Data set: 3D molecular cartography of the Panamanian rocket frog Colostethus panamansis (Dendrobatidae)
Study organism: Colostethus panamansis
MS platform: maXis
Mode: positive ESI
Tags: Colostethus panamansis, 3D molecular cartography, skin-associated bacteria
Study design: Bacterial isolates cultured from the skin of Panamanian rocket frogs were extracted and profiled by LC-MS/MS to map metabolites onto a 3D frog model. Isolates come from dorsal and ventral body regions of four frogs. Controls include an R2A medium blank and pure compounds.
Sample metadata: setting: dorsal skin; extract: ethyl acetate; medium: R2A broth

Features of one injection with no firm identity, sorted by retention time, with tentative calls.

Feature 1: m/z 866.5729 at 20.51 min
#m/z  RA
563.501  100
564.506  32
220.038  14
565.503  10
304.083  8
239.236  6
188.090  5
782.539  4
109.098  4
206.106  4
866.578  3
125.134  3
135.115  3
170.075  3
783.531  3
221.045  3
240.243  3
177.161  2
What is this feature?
Tentative composition C44H85NO13P+.
Peak assignments: 866.578 C44H85NO13P+ precursor | 304.083 C15H14NO6+ | 239.236 C16H31O+ | 188.090 C8H14NO4+

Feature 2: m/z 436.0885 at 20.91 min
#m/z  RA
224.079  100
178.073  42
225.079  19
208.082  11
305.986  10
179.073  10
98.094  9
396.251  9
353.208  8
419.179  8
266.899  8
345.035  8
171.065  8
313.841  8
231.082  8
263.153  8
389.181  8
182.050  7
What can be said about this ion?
Tentative formulas, best first: C19H18NO11+ (score 0.54, explains 56%); C16H22NO11S+ (score 0.12, explains 64%). Top candidate: [M+NH4]+ of C19H14O11. Assuming C19H18NO11+: main product ions: 231.082 C17H11O+, 171.065 C8H11O4+.

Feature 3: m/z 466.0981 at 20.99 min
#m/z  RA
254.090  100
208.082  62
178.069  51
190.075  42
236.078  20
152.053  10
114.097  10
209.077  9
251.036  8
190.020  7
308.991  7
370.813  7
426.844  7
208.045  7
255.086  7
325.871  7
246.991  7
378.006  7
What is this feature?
Tentative composition C14H21N5O11P+.
Peak assignments: 378.006 C9H9N5O10P+ (C5H12O lost) | 209.077 C6H13N2O6+
Possible structures for C14H20N5O11P [M+H]+ (probability): 20% O=C(O)C(CCO)Nc1nc2c(ncn2C2OC(COP(=O)(O)O)C(O)C2O)c(=O)[nH]1 | 15% O=C(O)C(O)CCNc1nc2c(ncn2C2OC(COP(=O)(O)O)C(O)C2O)c(=O)[nH]1 | 65% none of these
